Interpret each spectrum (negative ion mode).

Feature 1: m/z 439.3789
	[72.993,129] <C2HO3->
	[75.009,22] <C2H3O3->
	[439.379,999] <C27H51O4- precursor>
Assignment: Likely formula C27H52O4 ([M-H]-, ion C27H51O4-).

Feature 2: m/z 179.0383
	[79.957,999]
	[99.082,124] <C6H11O- (SO3 lost)>
	[179.039,465] <C6H11O4S- precursor>
Assignment: Likely formula C6H12O4S ([M-H]-, ion C6H11O4S-).
Structure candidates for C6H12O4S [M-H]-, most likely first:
- 14% [(E)-hex-1-enyl] hydrogen sulfate, CCCCC=COS(=O)(=O)O
- 4% 4-methyl-2-oxopentane-1-sulfonic acid, CC(C)CC(=O)CS(=O)(=O)O
- 82% not listed

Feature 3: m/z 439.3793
	[72.993,115] <C2HO3->
	[75.009,24] <C2H3O3->
	[439.380,999] <C27H51O4- precursor>
Assignment: Likely formula C27H52O4 ([M-H]-, ion C27H51O4-).

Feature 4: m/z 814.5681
	[78.959,977]
	[768.564,999] <C43H78NO10- (CH2O2 lost)>
Assignment: Composition C44H80NO12-; not identified further. This ion alone may not settle the call.

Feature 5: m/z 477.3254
	[79.957,843]
	[80.965,72] <HO3S->
	[96.960,322] <HO4S->
	[141.128,65] <C9H17O->
	[221.086,999] <C9H17O4S->
Assignment: Likely formula C25H50O6S ([M-H]-, ion C25H49O6S-).

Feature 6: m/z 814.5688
	[71.014,417] <C3H3O2->
	[89.024,359] <C3H5O3->
	[768.564,999] <C43H78NO10- (CH2O2 lost)>
Assignment: Composition C44H80NO12-; not identified further. This ion alone may not settle the call.

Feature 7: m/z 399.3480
	[72.993,147] <C2HO3->
	[75.009,24] <C2H3O3->
	[399.348,999] <C24H47O4- precursor>
Assignment: Composition C24H47O4-; not identified further.

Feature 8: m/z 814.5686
	[89.024,111] <C3H5O3->
	[768.564,999] <C43H78NO10- (CH2O2 lost)>
Assignment: Composition C44H80NO12-; not identified further. This ion alone may not settle the call.

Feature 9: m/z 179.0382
	[79.957,999]
	[99.082,137] <C6H11O- (SO3 lost)>
	[179.038,558] <C6H11O4S- precursor>
Assignment: Likely formula C6H12O4S ([M-H]-, ion C6H11O4S-).
Structure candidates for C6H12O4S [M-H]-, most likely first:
- 14% [(E)-hex-1-enyl] hydrogen sulfate, CCCCC=COS(=O)(=O)O
- 4% 4-methyl-2-oxopentane-1-sulfonic acid, CC(C)CC(=O)CS(=O)(=O)O
- 82% not listed

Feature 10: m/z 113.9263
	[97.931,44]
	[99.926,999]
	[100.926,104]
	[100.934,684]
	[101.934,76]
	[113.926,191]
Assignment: Likely inorganic or metal-containing ion.

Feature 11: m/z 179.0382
	[79.957,675]
	[99.082,75] <C6H11O- (SO3 lost)>
	[179.038,999] <C6H11O4S- precursor>
Assignment: Likely formula C6H12O4S ([M-H]-, ion C6H11O4S-).
Structure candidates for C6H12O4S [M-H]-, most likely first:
- 14% [(E)-hex-1-enyl] hydrogen sulfate, CCCCC=COS(=O)(=O)O
- 4% 4-methyl-2-oxopentane-1-sulfonic acid, CC(C)CC(=O)CS(=O)(=O)O
- 82% not listed

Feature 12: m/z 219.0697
	[79.957,679]
	[139.113,275] <C9H15O- (SO3 lost)>
	[219.070,999] <C9H15O4S- precursor>
Assignment: Likely formula C9H16O4S ([M-H]-, ion C9H15O4S-).
Structure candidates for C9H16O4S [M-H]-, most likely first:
- 18% nona-1,3-dienyl hydrogen sulfate, CCCCCC=CC=COS(=O)(=O)O
- 5% CC(C)=CCCC(C)=COS(=O)(=O)O (in silico)
- 77% not listed

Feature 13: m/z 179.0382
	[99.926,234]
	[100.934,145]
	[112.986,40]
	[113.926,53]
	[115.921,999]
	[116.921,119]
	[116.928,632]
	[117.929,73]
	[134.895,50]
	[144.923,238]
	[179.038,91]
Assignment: Likely inorganic or metal-containing ion.

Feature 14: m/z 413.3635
	[72.993,133] <C2HO3->
	[75.009,22] <C2H3O3->
	[413.364,999] <C25H49O4- precursor>
Assignment: Composition C25H49O4-; not identified further.

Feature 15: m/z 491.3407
	[96.960,368] <HO4S->
	[411.384,116] <C26H51O3- (SO3 lost)>
	[491.342,999] <C26H51O6S- precursor>
Assignment: Composition C26H51O6S-; not identified further.

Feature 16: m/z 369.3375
	[323.332,290] <C22H43O- (CH2O2 lost)>
	[369.338,999] <C23H45O3- precursor>
Assignment: Composition C23H45O3-; not identified further. Likely class: Fatty Acyls.

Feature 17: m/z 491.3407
	[96.960,302] <HO4S->
	[411.385,103] <C26H51O3- (SO3 lost)>
	[491.342,999] <C26H51O6S- precursor>
Assignment: Composition C26H51O6S-; not identified further.

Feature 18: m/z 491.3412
	[96.960,322] <HO4S->
	[411.385,104] <C26H51O3- (SO3 lost)>
	[491.342,999] <C26H51O6S- precursor>
Assignment: Composition C26H51O6S-; not identified further.

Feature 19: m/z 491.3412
	[96.960,302] <HO4S->
	[411.385,110] <C26H51O3- (SO3 lost)>
	[491.342,999] <C26H51O6S- precursor>
Assignment: Composition C26H51O6S-; not identified further.

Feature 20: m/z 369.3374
	[321.316,59] <C22H41O- (CH4O2 lost)>
	[323.332,320] <C22H43O- (CH2O2 lost)>
	[369.338,999] <C23H45O3- precursor>
Assignment: Composition C23H45O3-; not identified further. Likely class: Fatty Acyls.

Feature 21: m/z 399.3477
	[72.993,121] <C2HO3->
	[75.009,20] <C2H3O3->
	[399.348,999] <C24H47O4- precursor>
Assignment: Composition C24H47O4-; not identified further.

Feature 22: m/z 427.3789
	[72.993,135] <C2HO3->
	[75.009,18] <C2H3O3->
	[427.379,999] <C26H51O4- precursor>
Assignment: Likely formula C26H52O4 ([M-H]-, ion C26H51O4-). Likely class: Fatty Acyls.
Structure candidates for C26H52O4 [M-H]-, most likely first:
- 35% 2,3-dihydroxyhexacosanoic acid, CCCCCCCCCCCCCCCCCCCCCCCC(O)C(O)C(=O)O
- 9% 2-(2-hydroxytetracosoxy)acetic acid, CCCCCCCCCCCCCCCCCCCCCCC(O)COCC(=O)O
- 4% 2,2-didodecoxyethene-1,1-diol, CCCCCCCCCCCCOC(OCCCCCCCCCCCC)=C(O)O
- 4% 2-(1-octoxyhexadecoxy)acetic acid, CCCCCCCCCCCCCCCC(OCCCCCCCC)OCC(=O)O
- 48% not listed

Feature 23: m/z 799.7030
	[72.993,96] <C2HO3->
	[399.348,999] <C24H47O4->
Assignment: Best ion formula, uncertain: C48H95O8-.

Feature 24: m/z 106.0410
	[64.019,110] <C4H2N- (CH2N2 lost)>
	[65.014,116] <C3HN2- (C2H3N lost)>
	[106.041,999] <C5H4N3- precursor>
Assignment: Likely formula C5H5N3 ([M-H]-, ion C5H4N3-).
Structure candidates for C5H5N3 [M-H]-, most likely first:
- 6% 2-(1-aminoethylidene)propanedinitrile, CC(N)=C(C#N)C#N
- 5% CC(CC#N)=NC#N (in silico)
- 89% not listed

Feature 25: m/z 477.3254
	[79.957,98]
	[221.086,999] <C9H17O4S->
Assignment: Likely formula C25H50O6S ([M-H]-, ion C25H49O6S-). This scan alone may not settle the call.

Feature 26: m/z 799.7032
	[72.993,213] <C2HO3->
	[78.959,44]
	[196.895,55]
	[399.348,999] <C24H47O4->
Assignment: Best ion formula, uncertain: C48H95O8-.

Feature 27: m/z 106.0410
	[64.019,101] <C4H2N- (CH2N2 lost)>
	[65.014,121] <C3HN2- (C2H3N lost)>
	[106.041,999] <C5H4N3- precursor>
Assignment: Likely formula C5H5N3 ([M-H]-, ion C5H4N3-).
Structure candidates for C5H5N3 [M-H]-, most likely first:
- 6% 2-(1-aminoethylidene)propanedinitrile, CC(N)=C(C#N)C#N
- 5% CC(CC#N)=NC#N (in silico)
- 89% not listed

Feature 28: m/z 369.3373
	[321.317,55] <C22H41O- (CH4O2 lost)>
	[323.332,342] <C22H43O- (CH2O2 lost)>
	[369.337,999] <C23H45O3- precursor>
Assignment: Composition C23H45O3-; not identified further. Likely class: Fatty Acyls.

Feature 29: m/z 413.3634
	[72.993,150] <C2HO3->
	[75.009,28] <C2H3O3->
	[413.364,999] <C25H49O4- precursor>
Assignment: Composition C25H49O4-; not identified further.
